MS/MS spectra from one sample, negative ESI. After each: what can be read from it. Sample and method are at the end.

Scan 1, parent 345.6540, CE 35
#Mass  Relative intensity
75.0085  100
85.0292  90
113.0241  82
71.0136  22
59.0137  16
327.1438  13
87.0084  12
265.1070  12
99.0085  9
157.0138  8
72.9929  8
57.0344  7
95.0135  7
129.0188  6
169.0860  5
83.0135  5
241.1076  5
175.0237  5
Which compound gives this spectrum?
By mass alone: 129.0188 C5H5O4-, 113.0241 C5H5O3-, 99.0085 C4H3O3-, 95.0135 C5H3O2-, 87.0084 C3H3O3-, 85.0292 C4H5O2-, 83.0135 C4H3O2-, 75.0085 C2H3O3-, 72.9929 C2HO3-, 71.0136 C3H3O2-, 59.0137 C2H3O2-, 57.0344 C3H5O-. Possible markers: 113.0241 (hexuronic acid or hexose fragment). Retention time: 366 s.

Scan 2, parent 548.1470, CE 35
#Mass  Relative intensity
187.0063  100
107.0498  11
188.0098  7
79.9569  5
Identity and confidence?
By mass alone: 107.0498 C7H7O-. Formula candidates: C28H26N3O7S- 0.29. Retention time: 372 s.

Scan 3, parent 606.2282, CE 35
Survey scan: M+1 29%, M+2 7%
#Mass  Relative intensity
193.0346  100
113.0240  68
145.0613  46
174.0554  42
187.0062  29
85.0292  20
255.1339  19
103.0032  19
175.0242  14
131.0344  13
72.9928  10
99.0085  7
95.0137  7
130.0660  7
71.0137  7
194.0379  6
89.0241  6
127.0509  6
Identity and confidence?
Best ion formula, uncertain: C28H36N3O12-. Retention time: 377 s.
Fragment ions: 71.0137: C3H3O2-; 72.9928: C2HO3-; 85.0292: C4H5O2-; 89.0241: C3H5O3-; 95.0137: C5H3O2-; 99.0085: C4H3O3-; 103.0032: C3H3O4-; 113.0240: C5H5O3-; 127.0509: C5H7N2O2-; 130.0660: C9H8N-; 131.0344: C5H7O4-; 145.0613: C5H9N2O3-; 174.0554: C10H8NO2-; 175.0242: C6H7O6-; 193.0346: C6H9O7-; 255.1339: C12H19N2O4-

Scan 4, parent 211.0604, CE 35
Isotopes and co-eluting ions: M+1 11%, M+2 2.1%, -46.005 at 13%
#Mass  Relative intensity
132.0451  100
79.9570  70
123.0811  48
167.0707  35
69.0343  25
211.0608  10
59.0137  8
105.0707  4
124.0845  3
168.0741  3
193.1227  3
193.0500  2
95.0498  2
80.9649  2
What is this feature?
Composition C10H11O5-; not identified further. Much of the strong signal is not assigned to this ion. Retention time: 394 s.

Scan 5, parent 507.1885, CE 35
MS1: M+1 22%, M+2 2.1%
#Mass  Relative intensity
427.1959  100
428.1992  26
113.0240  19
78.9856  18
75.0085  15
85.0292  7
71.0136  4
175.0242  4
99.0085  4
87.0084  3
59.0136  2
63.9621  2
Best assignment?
By mass alone: 113.0240 C5H5O3-, 85.0292 C4H5O2-, 75.0085 C2H3O3-. Possible markers: 113.0240 (hexuronic acid or hexose fragment). Retention time: 394 s.

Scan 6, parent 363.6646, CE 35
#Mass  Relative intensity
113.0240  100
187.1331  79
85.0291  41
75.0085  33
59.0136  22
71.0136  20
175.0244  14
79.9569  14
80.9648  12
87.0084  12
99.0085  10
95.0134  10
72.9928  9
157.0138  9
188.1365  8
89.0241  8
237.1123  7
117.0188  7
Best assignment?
By mass alone: 157.0138 C6H5O5-, 117.0188 C4H5O4-, 113.0240 C5H5O3-, 99.0085 C4H3O3-, 95.0134 C5H3O2-, 89.0241 C3H5O3-, 87.0084 C3H3O3-, 85.0291 C4H5O2-, 75.0085 C2H3O3-, 72.9928 C2HO3-, 71.0136 C3H3O2-, 59.0136 C2H3O2-. Possible markers: 113.0240 (hexuronic acid or hexose fragment). Retention time: 395 s.

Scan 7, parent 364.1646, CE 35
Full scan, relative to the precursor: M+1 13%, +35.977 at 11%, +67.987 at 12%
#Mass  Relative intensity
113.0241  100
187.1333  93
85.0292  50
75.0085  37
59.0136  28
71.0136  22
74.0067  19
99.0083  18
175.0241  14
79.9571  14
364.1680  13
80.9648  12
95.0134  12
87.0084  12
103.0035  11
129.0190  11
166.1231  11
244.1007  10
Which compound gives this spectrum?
Formula candidates: C12H32NO7P2- 0.67. If C12H32NO7P2-: main product ions: 187.1333 C10H19O3-, 166.1231 C10H16NO-, 129.0190 C5H5O4-, 113.0241 C5H5O3-, 103.0035 C3H3O4-, 99.0083 C4H3O3-, 95.0134 C5H3O2-, 87.0084 C3H3O3-, 85.0292 C4H5O2-, 75.0085 C2H3O3-, 71.0136 C3H3O2-, 59.0136 C2H3O2-. Retention time: 397 s.

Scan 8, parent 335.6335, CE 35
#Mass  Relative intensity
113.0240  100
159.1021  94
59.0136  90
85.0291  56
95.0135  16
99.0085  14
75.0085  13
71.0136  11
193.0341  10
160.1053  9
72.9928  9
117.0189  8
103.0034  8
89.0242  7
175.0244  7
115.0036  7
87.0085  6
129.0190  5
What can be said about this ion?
By mass alone: 129.0190 C5H5O4-, 117.0189 C4H5O4-, 115.0036 C4H3O4-, 113.0240 C5H5O3-, 103.0034 C3H3O4-, 99.0085 C4H3O3-, 95.0135 C5H3O2-, 89.0242 C3H5O3-, 87.0085 C3H3O3-, 85.0291 C4H5O2-, 75.0085 C2H3O3-, 72.9928 C2HO3-, 71.0136 C3H3O2-, 59.0136 C2H3O2-. Possible markers: 113.0240 (hexuronic acid or hexose fragment). Retention time: 400 s.

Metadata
Instrument: Thermo Orbitrap Exploris 480
Run type: pooled QC
Run details: chromatography: Reversed phase; ACQUITY UPLC HSS C18 (100 x 2.1mm,1.8um); material: Urine; sample source: Solvent Mixture
Dataset: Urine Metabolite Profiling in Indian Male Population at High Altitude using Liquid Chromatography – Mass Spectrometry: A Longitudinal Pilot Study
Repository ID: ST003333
